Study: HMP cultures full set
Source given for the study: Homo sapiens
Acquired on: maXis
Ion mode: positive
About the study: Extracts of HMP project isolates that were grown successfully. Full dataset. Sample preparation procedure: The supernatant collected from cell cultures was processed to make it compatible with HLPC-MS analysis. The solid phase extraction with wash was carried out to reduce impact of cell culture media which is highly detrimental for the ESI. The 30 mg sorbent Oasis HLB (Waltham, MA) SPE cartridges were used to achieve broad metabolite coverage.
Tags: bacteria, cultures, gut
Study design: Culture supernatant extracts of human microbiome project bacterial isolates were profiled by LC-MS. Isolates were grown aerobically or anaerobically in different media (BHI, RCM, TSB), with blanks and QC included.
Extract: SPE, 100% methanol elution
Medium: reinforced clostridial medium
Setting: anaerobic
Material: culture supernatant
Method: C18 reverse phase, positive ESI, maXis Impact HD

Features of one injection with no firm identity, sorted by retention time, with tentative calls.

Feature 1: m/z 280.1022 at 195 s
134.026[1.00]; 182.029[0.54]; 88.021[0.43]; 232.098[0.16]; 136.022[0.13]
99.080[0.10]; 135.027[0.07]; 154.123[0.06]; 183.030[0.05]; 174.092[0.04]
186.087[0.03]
Losses from the precursor: CH4S to 232.098. Tentative formulas, best first: C11H22NO3S2+, score 0.76. If right, neutral C11H21NO3S2, [M+H]+. Under C11H22NO3S2+: fragments: 232.098 C10H18NO3S+, 182.029 C5H12NO2S2+, 154.123 C9H16NO+, 136.022 C7H6NS+, 134.026 C4H8NO2S+, 99.080 C6H11O+, 88.021 C3H6NS+. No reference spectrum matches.

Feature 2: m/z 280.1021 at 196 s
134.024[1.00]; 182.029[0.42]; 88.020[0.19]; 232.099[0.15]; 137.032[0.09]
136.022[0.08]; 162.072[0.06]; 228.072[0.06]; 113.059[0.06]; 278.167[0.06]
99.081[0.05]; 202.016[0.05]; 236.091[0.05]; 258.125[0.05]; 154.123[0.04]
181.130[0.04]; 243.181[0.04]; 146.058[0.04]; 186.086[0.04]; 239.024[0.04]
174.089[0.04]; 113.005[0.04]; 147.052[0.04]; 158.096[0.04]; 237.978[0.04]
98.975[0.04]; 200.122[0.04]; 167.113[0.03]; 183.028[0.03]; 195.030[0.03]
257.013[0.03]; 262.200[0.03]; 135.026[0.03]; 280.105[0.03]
Losses from the precursor: CH4S to 232.099. Fragments with one fitting formula: 99.081 C6H11O+. Formula: undetermined. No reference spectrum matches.

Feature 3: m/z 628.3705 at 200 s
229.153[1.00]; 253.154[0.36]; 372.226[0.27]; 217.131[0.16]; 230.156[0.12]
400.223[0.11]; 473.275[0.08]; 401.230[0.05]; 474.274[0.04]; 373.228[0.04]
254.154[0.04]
Best ion formula, uncertain: C33H50N5O7+.
Assigned peaks: 229.153 C11H21N2O3+; 253.154 C13H21N2O3+; 372.226 C21H30N3O3+; 400.223 C22H30N3O4+; 401.230 C24H33O5+; 473.275 C25H37N4O5+

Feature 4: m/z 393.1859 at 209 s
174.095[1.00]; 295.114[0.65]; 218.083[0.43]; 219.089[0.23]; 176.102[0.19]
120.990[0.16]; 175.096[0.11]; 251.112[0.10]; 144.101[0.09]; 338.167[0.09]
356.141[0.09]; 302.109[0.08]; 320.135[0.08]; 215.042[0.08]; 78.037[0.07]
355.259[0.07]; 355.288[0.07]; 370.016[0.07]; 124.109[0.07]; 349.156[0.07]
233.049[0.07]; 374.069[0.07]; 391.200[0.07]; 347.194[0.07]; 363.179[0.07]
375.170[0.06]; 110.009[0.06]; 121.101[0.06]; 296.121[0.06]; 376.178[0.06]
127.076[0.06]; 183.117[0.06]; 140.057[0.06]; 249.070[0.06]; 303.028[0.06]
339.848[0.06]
Fragments with one fitting formula: 127.076 C7H11O2+, 121.101 C9H13+. Formula: undetermined. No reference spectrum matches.

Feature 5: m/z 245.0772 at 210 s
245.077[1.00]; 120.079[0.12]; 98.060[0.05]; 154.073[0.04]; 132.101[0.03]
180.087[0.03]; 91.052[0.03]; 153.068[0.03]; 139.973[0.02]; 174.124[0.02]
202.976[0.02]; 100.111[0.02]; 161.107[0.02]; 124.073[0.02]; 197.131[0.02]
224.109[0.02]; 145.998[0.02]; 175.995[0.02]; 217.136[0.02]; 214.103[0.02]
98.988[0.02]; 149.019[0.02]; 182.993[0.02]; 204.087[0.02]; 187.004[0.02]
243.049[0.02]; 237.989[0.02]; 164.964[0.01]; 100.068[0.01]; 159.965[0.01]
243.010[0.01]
Fragments with one fitting formula: 100.111 C6H14N+. Formula: undetermined. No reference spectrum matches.

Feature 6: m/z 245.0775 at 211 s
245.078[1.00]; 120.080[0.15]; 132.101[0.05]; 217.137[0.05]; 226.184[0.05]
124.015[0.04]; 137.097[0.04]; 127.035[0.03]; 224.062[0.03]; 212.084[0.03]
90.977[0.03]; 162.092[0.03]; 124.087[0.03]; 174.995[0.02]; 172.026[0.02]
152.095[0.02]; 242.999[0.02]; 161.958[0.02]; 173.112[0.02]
Fragments with one fitting formula: 137.097 C9H13O+. Formula: undetermined. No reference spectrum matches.

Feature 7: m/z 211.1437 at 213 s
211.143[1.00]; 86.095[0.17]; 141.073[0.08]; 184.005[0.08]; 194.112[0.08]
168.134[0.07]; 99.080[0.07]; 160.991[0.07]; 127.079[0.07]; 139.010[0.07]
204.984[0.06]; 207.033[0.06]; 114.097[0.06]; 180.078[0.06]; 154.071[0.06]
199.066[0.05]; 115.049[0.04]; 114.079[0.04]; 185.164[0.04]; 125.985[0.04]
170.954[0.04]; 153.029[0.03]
Ion C11H19N2O2+, likely [M+H]+ of C11H18N2O2; structure open.

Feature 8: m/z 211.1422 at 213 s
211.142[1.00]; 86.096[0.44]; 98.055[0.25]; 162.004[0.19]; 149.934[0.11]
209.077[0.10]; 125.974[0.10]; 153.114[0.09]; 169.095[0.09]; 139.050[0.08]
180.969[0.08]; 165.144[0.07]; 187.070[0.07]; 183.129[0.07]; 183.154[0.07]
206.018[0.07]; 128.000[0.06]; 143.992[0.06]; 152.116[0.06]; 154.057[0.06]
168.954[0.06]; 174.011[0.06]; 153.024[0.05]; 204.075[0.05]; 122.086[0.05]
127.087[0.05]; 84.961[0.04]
Ion formula C11H19N2O2+; adduct and structure open. A better scan would help confirm this.

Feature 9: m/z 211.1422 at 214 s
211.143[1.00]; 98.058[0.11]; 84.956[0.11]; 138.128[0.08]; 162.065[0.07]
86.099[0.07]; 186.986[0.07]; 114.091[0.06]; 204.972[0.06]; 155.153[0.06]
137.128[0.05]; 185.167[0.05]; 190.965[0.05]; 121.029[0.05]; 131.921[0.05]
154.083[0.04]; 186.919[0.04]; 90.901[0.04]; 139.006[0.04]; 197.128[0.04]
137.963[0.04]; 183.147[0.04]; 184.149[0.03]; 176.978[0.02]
Ion formula C11H19N2O2+; adduct and structure open. A better scan would help confirm this.

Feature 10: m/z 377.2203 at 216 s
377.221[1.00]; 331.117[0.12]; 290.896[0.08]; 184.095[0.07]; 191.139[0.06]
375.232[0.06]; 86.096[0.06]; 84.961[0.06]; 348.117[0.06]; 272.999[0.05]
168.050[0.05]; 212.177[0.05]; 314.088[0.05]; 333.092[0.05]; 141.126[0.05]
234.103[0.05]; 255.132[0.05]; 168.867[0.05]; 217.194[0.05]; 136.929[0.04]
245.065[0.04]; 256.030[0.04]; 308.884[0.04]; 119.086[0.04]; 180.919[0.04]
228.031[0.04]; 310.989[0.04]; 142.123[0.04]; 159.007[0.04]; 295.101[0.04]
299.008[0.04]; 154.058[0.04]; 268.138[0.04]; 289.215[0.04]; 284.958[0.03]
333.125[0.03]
Best ion formula, uncertain: C22H30N2NaO2+. This ion alone may not settle the call.

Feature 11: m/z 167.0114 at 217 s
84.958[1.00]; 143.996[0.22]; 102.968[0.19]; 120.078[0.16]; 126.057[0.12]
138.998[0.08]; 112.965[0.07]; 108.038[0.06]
Probably not a sample metabolite as such: calcium adduct ion, CaC5H7N2O2+.

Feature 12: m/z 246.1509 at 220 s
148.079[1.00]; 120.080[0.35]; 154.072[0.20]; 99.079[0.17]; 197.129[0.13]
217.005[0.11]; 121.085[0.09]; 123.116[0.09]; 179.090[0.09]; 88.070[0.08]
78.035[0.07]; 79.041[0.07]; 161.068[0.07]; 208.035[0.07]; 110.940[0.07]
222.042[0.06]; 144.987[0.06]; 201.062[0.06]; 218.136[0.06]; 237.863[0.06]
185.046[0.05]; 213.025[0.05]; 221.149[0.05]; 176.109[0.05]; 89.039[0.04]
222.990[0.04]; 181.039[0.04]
Tentative formulas, best first: C12H24NO2S+, score 0.26. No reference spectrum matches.

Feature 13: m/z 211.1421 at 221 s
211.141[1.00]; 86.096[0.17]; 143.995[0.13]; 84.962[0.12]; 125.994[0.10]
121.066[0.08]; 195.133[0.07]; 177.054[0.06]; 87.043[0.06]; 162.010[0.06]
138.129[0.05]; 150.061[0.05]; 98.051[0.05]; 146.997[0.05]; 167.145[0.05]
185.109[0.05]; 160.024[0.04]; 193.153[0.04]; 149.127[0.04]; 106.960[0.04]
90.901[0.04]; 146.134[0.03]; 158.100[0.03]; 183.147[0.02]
Losses from the precursor: CO to 183.147. Fragments with one fitting formula: 87.043 C4H7O2+, 86.096 C5H12N+. Formula: undetermined. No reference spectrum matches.

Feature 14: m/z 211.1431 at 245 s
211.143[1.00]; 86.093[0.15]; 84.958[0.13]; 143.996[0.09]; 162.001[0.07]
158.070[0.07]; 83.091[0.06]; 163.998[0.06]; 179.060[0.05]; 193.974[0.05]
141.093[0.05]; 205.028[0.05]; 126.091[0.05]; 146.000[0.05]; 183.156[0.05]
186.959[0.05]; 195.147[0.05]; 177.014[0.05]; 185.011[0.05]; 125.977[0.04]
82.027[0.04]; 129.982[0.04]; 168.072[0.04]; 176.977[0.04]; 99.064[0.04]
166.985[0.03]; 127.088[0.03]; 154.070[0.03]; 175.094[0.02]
Ion formula C11H19N2O2+; adduct and structure open. A better scan would help confirm this.

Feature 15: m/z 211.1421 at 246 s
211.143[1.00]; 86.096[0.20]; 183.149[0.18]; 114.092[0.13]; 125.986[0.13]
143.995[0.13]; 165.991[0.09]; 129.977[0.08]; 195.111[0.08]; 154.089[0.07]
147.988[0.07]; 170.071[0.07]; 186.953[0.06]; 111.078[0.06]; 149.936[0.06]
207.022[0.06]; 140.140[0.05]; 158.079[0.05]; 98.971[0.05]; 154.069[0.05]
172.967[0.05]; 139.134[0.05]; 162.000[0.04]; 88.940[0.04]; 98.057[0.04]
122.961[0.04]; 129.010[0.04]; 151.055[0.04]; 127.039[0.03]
Fragments with one fitting formula: 114.092 C6H12NO+, 86.096 C5H12N+. Formula: undetermined. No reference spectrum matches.
